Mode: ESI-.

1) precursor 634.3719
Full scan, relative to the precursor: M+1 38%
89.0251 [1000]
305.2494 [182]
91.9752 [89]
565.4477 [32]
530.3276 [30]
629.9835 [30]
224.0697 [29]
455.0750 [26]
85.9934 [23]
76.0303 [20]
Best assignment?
Fragments with one fitting formula: 89.0251 C3H5O3-. Candidate ion formulas, none certain: C31H57NO10P- 0.48. Elutes at 2.9 min. Collision energy 27.5.

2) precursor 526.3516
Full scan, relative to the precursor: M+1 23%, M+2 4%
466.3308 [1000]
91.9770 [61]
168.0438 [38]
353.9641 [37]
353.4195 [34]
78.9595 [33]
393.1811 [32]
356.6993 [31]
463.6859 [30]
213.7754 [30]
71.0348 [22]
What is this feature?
Ion C25H53NO8P-, likely [M+CH3COO]- of C23H50NO6P; structure open. This ion alone may not settle the call. Elutes at 3.7 min. Collision energy 27.5.
Peak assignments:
466.3308 C23H49NO6P-

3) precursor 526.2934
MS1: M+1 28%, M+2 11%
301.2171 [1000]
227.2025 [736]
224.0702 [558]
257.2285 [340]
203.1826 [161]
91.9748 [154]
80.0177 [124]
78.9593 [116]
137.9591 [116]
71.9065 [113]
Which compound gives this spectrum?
The ion is C27H45NO7P-. This scan alone may not settle the call. Elutes at 2.3 min. Collision energy 27.5.
Peak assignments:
78.9593 O3P-
137.9591 CHNO5P-
203.1826 C15H23-
224.0702 C7H15NO5P-
227.2025 C14H27O2-
257.2285 C19H29-
301.2171 C20H29O2-

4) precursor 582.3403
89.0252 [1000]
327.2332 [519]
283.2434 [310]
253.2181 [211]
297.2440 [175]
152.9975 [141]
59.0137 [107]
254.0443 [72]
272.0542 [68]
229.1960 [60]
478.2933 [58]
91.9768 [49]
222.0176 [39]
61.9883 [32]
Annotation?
Ion formula probably C27H53NO10P-. This ion alone may not settle the call. The spectrum may be mixed. Elutes at 2.5 min. Collision energy 27.5.
Peak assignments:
59.0137 C2H3O2-
89.0252 C3H5O3-
152.9975 C3H6O5P-
229.1960 C17H25-
253.2181 C16H29O2-
254.0443 C7H13NO7P-
272.0542 C7H15NO8P-
283.2434 C21H31-
297.2440 C18H33O3-
327.2332 C15H36O5P-
478.2933 C23H45NO7P-

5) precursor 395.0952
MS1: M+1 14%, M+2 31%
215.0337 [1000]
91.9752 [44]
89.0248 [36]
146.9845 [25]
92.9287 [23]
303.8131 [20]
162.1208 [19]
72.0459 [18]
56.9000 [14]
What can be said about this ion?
Mass differences fit C6H12O6 to 215.0337. Candidate ion formulas, none certain: C12H24ClO12- 0.24. Elutes at 1.3 min. Collision energy 27.5.

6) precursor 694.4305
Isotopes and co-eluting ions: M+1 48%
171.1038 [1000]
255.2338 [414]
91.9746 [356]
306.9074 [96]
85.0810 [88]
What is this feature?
Tentatively the lipid PC 25:1;O (C33H64NO9P, [M+HCOO]-). Elutes at 3.9 min. Collision energy 27.5.
Peak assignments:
171.1038 C9H15O3-
255.2338 C16H31O2-

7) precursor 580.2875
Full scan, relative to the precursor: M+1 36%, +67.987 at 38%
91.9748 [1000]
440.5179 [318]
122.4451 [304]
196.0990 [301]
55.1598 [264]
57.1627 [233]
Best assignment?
Ion formula probably C24H48NNaO11P-. This ion alone may not settle the call. Elutes at 2.3 min. Collision energy 27.5.
Peak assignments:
196.0990 C10H14NO3-

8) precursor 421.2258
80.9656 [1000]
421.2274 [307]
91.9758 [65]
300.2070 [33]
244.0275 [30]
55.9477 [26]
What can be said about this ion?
Tentatively Docusate, CCCCC(CC)COC(=O)CC(C(=O)OCC(CC)CCCC)S(=O)(=O)O or a related isomer (C20H38O7S, [M-H]-). Elutes at 2.4 min. Collision energy 27.5.
Peak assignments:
80.9656 HO3S-
421.2274 precursor
Structure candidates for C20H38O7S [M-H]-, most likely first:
Docusate, CCCCC(CC)COC(=O)CC(C(=O)OCC(CC)CCCC)S(=O)(=O)O (48%)
other (52%)

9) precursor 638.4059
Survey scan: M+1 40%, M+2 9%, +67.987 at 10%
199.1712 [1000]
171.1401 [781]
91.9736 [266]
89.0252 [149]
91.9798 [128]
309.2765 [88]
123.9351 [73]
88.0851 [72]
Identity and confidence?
Ion formula probably C31H61NO10P-. Elutes at 4.2 min. Collision energy 27.5.
Peak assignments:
89.0252 C3H5O3-
171.1401 C10H19O2-
199.1712 C12H23O2-

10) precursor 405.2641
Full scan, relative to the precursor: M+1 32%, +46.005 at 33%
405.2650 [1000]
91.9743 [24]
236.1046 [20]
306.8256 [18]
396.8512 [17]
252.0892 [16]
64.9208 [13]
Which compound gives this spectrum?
Ion formula probably C24H37O5-. Elutes at 1.7 min. Collision energy 27.5.

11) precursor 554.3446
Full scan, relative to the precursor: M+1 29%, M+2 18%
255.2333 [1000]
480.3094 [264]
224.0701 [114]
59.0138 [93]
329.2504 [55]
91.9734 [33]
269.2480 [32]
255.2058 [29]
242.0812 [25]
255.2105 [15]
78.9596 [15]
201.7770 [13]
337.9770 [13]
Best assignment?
Likely the lipid LPC 16:0 (C24H50NO7P, [M+CH3COO]-). Elutes at 3.1 min. Collision energy 27.5.
Peak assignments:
59.0138 C2H3O2-
224.0701 C7H15NO5P-
255.2333 C16H31O2-
480.3094 C23H47NO7P-

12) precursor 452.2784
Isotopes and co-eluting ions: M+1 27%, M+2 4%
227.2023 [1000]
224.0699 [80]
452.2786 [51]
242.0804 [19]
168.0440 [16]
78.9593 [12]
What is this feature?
Ion C21H43NO7P-, likely [M-H]- of C21H44NO7P; structure open. Elutes at 2.2 min. Collision energy 27.5.
Peak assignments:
224.0699 C7H15NO5P-
227.2023 C14H27O2-
452.2786 precursor
Structure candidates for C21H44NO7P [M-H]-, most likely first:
CCCCCCCCCCCCCC(=O)OCC(O)COP(=O)(O)OCCN(C)C (30%)
other (70%)

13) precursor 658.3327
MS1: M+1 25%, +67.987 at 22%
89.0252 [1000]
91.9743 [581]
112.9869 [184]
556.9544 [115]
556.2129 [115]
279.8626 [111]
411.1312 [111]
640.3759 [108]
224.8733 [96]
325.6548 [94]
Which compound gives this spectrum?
Ion formula probably C30H54NNaO11P-. This ion alone may not settle the call. Elutes at 3.0 min. Collision energy 27.5.
Peak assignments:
89.0252 C3H5O3-
112.9869 C2H2NaO4-

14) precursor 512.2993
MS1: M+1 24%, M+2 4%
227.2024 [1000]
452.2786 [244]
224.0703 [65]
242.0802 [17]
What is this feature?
Tentatively the lipid LPC 14:0 (C22H46NO7P, [M+HCOO]-). Elutes at 2.2 min. Collision energy 27.5.
Peak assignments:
224.0703 C7H15NO5P-
227.2024 C14H27O2-
452.2786 C21H43NO7P-

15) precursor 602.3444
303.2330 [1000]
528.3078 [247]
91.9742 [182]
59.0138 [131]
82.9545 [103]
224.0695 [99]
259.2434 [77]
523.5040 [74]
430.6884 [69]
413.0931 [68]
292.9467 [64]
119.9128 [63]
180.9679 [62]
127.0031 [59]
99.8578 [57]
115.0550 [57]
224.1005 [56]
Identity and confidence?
Likely the lipid LPC 20:4 (C28H50NO7P, [M+CH3COO]-). Elutes at 2.6 min. Collision energy 27.5.
Peak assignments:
59.0138 C2H3O2-
115.0550 C9H7-
127.0031 C5H3O4-
224.0695 C7H15NO5P-
259.2434 C19H31-
303.2330 C20H31O2-
528.3078 C27H47NO7P-

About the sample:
Species: Mus musculus
Mass spectrometer: Thermo Q Exactive Orbitrap
Run details: treatment: vehicle; material: blood plasma; medium: linoleic acid-enriched diet; chromatography: Reversed phase; Thermo Acclaim C30 (150 x 2.1mm,3um)
Project: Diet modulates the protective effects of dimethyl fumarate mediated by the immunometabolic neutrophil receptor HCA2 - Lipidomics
